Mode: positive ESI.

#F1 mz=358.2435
strong (>30%): 56.9648 70.0651 89.0597 [C4H9O2+] 120.0807
medium (5-30%): 72.0808 84.0808 84.9597 86.0964 87.0439 [C4H7O2+] 103.0541 [C8H7+] 110.0712 112.0868 133.0858 [C6H13O3+] 176.9380 195.1127 197.0119 204.9332 215.0225
Interpretation: Ion formula probably C15H36NO8+. This spectrum alone may not be enough to confirm it. CE 50.

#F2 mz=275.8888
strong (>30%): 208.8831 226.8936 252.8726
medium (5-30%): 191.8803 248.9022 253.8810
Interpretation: Likely inorganic or metal-containing ion. CE 25.

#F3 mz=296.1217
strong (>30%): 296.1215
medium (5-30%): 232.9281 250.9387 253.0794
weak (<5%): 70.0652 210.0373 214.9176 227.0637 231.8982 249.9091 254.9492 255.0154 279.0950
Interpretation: The ion is C17H18N3S+. CE 20.

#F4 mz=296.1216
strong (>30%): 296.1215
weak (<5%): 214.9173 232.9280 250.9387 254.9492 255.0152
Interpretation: The ion is C17H18N3S+. This scan alone may not settle the call. CE 10.

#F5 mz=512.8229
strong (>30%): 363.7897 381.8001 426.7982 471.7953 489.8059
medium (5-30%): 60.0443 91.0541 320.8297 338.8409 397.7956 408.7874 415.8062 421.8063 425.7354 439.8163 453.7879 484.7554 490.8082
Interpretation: Likely inorganic or metal-containing ion. CE 25.

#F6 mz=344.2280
strong (>30%): 89.0589 [C4H9O2+ from *CCOCCO]
medium (5-30%): 56.9639 84.9589 133.0852 [C6H13O3+ from *CCOCCOCCO] 176.9378 192.9101 202.9535
weak (<5%): 87.0432 [C4H7O2+] 158.9271 220.9640
Interpretation: [M+NH4]+ of C14H30O8, probably heptaethylene glycol, OCCOCCOCCOCCOCCOCCOCCO. Likely class: Organooxygen compounds. CE 50.
Candidates for C14H30O8 [M+NH4]+, with the chance of each: 83% heptaethylene glycol, OCCOCCOCCOCCOCCOCCOCCO; 17% none of these

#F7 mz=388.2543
strong (>30%): 89.0592 [C4H9O2+ from *CCOCCO]
medium (5-30%): 84.9591 87.0435 [C4H7O2+] 133.0854 [C6H13O3+ from *CCOCCOCCO] 175.0337 177.0541 [C10H9O3+] 239.0336 340.2268
weak (<5%): 56.9642
Interpretation: [M+NH4]+ of C16H34O9, probably Octaethylene glycol, OCCOCCOCCOCCOCCOCCOCCOCCO. CE 50.
Candidates for C16H34O9 [M+NH4]+, with the chance of each: 85% Octaethylene glycol, OCCOCCOCCOCCOCCOCCOCCOCCO; 15% none of these

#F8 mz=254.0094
strong (>30%): 174.0523 [C8H9NNaO2+ (SO3 lost)]
medium (5-30%): 213.9225 254.0094 [C8H9NNaO5S+ (precursor)]
weak (<5%): 90.9762 175.0557
Interpretation: [M+Na]+ of C8H9NO5S, probably Paracetamol sulfate, CC(=O)Nc1ccc(OS(=O)(=O)O)cc1. Likely class: Organic sulfuric acids and derivatives. CE 20.
Candidates for C8H9NO5S [M+Na]+, with the chance of each: 77% Paracetamol sulfate, CC(=O)Nc1ccc(OS(=O)(=O)O)cc1; 4% Captan SO3, O=C1N=C(OS(=O)(=O)O)C2CC=CCC12; 19% none of these

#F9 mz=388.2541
strong (>30%): 89.0598 [C4H9O2+ from *CCOCCO]
medium (5-30%): 56.9647 70.0650 84.9596 87.0439 [C4H7O2+] 133.0858 [C6H13O3+ from *CCOCCOCCO]
weak (<5%): 57.0699 [C4H9+] 80.9477 81.0697 [C6H9+] 95.0854 [C7H11+] 97.0646 [C6H9O+] 107.0700 [C4H11O3+ from *OCCOCCO] 172.9522 229.0741
Interpretation: [M+NH4]+ of C16H34O9, probably Octaethylene glycol, OCCOCCOCCOCCOCCOCCOCCOCCO. CE 50.
Candidates for C16H34O9 [M+NH4]+, with the chance of each: 83% Octaethylene glycol, OCCOCCOCCOCCOCCOCCOCCOCCO; 17% none of these

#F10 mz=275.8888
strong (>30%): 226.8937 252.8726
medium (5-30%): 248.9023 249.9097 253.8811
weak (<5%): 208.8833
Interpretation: Likely inorganic or metal-containing ion. CE 25.

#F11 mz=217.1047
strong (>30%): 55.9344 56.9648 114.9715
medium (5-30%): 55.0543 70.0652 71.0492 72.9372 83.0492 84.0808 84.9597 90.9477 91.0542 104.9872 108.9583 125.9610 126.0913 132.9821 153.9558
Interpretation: Ion formula probably C9H14N4NaO+. This scan alone may not settle the call. Some main peaks are unassigned, so the spectrum may be mixed. CE 50.

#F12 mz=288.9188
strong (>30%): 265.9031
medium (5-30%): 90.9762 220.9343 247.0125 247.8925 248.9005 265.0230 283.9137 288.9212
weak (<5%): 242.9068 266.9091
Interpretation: Likely inorganic or metal-containing ion. CE 10.

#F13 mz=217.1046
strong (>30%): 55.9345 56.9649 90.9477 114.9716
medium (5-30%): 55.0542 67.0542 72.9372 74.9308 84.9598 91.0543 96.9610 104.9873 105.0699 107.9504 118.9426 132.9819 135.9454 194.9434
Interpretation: Ion formula probably C9H14N4NaO+. This scan alone may not settle the call. Some main peaks are unassigned, so the spectrum may be mixed. CE 50.

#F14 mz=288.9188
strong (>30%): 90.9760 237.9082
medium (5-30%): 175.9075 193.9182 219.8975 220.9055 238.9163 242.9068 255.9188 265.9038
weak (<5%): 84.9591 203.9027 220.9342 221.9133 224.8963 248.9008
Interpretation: Likely inorganic or metal-containing ion. CE 25.

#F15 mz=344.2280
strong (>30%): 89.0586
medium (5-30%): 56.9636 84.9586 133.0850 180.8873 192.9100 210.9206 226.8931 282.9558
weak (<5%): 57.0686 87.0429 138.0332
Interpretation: Ion formula probably C14H34NO8+. CE 50.

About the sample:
Study organism: Homo sapiens
Dataset: Recurrent unidentified spectra of human plasma (consensus spectra)
